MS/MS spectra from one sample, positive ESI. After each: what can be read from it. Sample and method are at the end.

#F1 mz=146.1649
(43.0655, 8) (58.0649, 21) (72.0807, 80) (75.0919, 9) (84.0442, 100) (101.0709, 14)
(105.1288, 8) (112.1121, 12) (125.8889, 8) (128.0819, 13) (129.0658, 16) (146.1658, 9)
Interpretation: Likely spermidine, NCCCCNCCCN (C7H19N3, [M+H]+). Some main peaks are unassigned, so the spectrum may be mixed. The spectrum may be mixed. Elutes at 361 s. Collision energy 50.

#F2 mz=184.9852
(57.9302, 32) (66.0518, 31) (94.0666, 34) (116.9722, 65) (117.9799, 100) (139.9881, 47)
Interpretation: Likely inorganic or metal-containing ion. This scan alone may not settle the call. (p = 0.78). Elutes at 361 s. Collision energy 50.

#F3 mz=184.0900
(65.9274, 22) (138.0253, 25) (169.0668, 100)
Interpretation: Ion C8H14N3S+, likely [M+H]+ of C8H13N3S; structure open. (p = 0.89) The spectrum may be mixed. Elutes at 362 s. Collision energy 50.
Peak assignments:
138.0253 = C6H6N2S+•
169.0668 = C7H11N3S+•

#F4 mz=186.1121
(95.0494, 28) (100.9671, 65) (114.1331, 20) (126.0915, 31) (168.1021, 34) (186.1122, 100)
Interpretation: Ion C9H16NO3+, likely [M+H]+ of C9H15NO3; structure open. (p = 0.74) The spectrum may be mixed. Elutes at 362 s. Collision energy 50.
Ranked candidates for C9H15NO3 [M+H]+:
Ecgonine, CN1C2CCC1C(C(=O)O)C(O)C2, p=0.20
Bao gong teng A, CC(=O)OC1CC2NC1CCC2O, p=0.03
other, p=0.77
Peak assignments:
95.0494 = C6H7O+ (loss of C3H9NO2)
126.0915 = C7H12NO+ (loss of C2H4O2)
168.1021 = C9H14NO2+ (loss of H2O)
186.1122 = precursor

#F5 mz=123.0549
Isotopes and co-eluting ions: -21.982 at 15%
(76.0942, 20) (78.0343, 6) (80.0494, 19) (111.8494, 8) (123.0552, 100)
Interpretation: Ion C6H7N2O+, likely [M+H]+ of C6H6N2O; structure open. Elutes at 361 s. Collision energy 50.

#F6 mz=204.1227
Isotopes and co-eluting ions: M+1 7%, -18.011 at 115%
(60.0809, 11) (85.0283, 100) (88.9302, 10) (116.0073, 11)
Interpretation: [M]+ of C9H18NO4; a weak lead is Acetylcarnitine, CC(=O)OC(CC(=O)O)C[N+](C)(C)C or something close to it. (p = 0.53). Elutes at 362 s. Collision energy 50.
Ranked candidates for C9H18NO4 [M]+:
Acetylcarnitine, CC(=O)OC(CC(=O)O)C[N+](C)(C)C, p=0.49
other, p=0.51
Peak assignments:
60.0809 = C3H10N+
85.0283 = C4H5O2+

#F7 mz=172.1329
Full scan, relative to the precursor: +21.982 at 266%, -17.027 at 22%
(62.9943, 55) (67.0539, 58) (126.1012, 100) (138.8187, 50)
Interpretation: Ion formula C9H18NO2+; adduct and structure open. Some main peaks are unassigned, so the spectrum may be mixed. Elutes at 362 s. Collision energy 50.

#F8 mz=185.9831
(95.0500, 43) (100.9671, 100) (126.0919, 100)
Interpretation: Likely inorganic or metal-containing ion. This scan alone may not settle the call. (p = 0.78) The spectrum may be mixed. Elutes at 361 s. Collision energy 50.

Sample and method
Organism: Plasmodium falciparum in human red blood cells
MS platform: Thermo Orbitrap Exploris 240
Run details: dose: 41 µM; time: 12 h; strain: PfD7-GFP; material: red blood cells; health: infected; chromatography: HILIC; Atlantis Premier BEH Z-HILIC (100 x 2.1mm, 1.7um)
Study: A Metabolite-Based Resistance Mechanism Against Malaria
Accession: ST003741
